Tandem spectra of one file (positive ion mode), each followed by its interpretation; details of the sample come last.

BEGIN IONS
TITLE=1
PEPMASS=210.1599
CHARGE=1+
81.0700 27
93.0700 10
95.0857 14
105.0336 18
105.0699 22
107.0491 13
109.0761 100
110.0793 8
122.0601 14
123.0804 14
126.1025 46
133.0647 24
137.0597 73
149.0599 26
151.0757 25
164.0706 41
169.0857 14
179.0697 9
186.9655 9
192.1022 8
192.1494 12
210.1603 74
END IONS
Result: Ion formula probably C11H20N3O+. It comes off at 0.9 min.
Peaks: 210.1603: C11H20N3O+ precursor; 192.1494: C11H18N3+ (loss of H2O); 126.1025: C6H12N3+ (loss of C5H8O); 123.0804: C8H11O+ (loss of C3H9N3); 122.0601: C7H8NO+ (loss of C4H12N2); 109.0761: C6H9N2+; 107.0491: C7H7O+; 105.0699: C8H9+; 105.0336: C7H5O+; 95.0857: C7H11+; 93.0700: C7H9+; 81.0700: C6H9+

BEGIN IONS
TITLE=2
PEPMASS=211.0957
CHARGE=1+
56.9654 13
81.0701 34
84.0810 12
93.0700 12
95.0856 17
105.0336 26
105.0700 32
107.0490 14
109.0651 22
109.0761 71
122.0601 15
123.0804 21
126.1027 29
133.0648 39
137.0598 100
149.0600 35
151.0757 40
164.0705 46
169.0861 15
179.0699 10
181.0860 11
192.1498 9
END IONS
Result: Neutral losses: CH2O to 181.0860, C2H2O to 169.0861, C2H4O2 to 151.0757. Fragments with one fitting formula: 109.0761 C6H9N2+, 109.0651 C7H9O+, 105.0700 C8H9+, 95.0856 C7H11+, 93.0700 C7H9+, 81.0701 C6H9+. It comes off at 1.0 min.

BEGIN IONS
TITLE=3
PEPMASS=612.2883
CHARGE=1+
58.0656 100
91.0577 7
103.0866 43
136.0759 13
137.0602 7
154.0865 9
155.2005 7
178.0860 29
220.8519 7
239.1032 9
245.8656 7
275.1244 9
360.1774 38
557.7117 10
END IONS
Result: Fragments with one fitting formula: 154.0865 C8H12NO2+, 103.0866 C4H11N2O+, 58.0656 C3H8N+. It comes off at 1.0 min.

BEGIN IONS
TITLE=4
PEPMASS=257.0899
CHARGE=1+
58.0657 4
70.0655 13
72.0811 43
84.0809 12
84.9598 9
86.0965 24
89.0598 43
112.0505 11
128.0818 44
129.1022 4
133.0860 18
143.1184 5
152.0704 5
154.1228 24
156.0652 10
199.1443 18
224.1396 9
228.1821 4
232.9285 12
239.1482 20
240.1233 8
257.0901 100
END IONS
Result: Fragments with one fitting formula: 143.1184 C7H15N2O+, 89.0598 C4H9O2+, 86.0965 C5H12N+, 84.0809 C5H10N+, 72.0811 C4H10N+, 70.0655 C4H8N+, 58.0657 C3H8N+. Commonly read as 89.0598 (polyethylene glycol unit), 86.0965 (leucine or isoleucine immonium), 84.0809 (lysine or pipecolate immonium), though other structures fit. It comes off at 1.0 min.

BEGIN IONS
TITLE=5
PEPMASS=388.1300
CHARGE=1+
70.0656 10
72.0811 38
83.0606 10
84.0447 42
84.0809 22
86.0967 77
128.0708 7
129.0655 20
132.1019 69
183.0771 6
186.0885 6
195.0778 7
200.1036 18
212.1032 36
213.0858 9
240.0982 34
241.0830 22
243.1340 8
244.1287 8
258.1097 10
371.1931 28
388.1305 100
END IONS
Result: Fragments with one fitting formula: 129.0655 C5H9N2O2+, 86.0967 C5H12N+, 84.0809 C5H10N+, 84.0447 C4H6NO+, 83.0606 C4H7N2+, 72.0811 C4H10N+, 70.0656 C4H8N+. Commonly read as 86.0967 (leucine or isoleucine immonium), 84.0809 (lysine or pipecolate immonium), 84.0447 (glutamate or glutamine fragment), though other structures fit. It comes off at 1.0 min.

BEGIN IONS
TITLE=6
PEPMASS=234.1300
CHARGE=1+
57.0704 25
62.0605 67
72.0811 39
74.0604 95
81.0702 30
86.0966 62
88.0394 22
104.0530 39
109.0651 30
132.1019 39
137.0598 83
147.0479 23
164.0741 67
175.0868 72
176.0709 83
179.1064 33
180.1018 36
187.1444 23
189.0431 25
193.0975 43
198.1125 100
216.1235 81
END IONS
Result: Fragments with one fitting formula: 81.0702 C6H9+, 72.0811 C4H10N+, 62.0605 C2H8NO+, 57.0704 C4H9+. It comes off at 0.9 min.

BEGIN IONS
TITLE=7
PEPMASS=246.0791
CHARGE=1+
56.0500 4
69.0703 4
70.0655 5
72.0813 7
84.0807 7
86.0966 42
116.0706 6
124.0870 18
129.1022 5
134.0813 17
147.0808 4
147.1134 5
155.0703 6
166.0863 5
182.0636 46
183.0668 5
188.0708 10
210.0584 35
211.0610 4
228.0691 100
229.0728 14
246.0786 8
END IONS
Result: Ion formula probably C10H16NO4S+. It comes off at 1.0 min.
Peaks: 246.0786: C10H16NO4S+ precursor; 228.0691: C10H14NO3S+ (loss of H2O); 210.0584: C10H12NO2S+ (loss of 2 H2O); 182.0636: C9H12NOS+ (loss of CH2O2 + H2O); 166.0863: C9H12NO2+ (loss of CH4O2S); 155.0703: C8H11O3+ (loss of C2H5NOS); 147.0808: C10H11O+ (loss of H5NO3S); 134.0813: C5H12NO3+; 116.0706: C5H10NO2+; 86.0966: C5H12N+; 84.0807: C5H10N+; 72.0813: C4H10N+; 70.0655: C4H8N+; 69.0703: C5H9+; 56.0500: C3H6N+

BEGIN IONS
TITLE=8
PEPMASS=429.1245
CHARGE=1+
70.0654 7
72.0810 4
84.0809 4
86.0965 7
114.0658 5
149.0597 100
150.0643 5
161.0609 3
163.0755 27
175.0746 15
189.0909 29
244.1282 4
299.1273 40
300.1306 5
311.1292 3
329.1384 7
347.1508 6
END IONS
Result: Fragments with one fitting formula: 86.0965 C5H12N+, 70.0654 C4H8N+. It comes off at 1.0 min.

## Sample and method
Organism or sample type: Rattus norvegicus
Mass spectrometer: Q Exactive
Study design: Fecal metabolomics of male Sprague Dawley rats fed a control diet or a prebiotic diet (galactooligosaccharides and polydextrose) over several weeks. Samples were collected at two research sites, alongside environmental and blank controls.
Preparation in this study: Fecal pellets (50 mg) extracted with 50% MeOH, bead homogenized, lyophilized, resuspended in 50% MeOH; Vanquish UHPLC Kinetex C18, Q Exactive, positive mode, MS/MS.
Material: feces
Project: ONR RatStudy
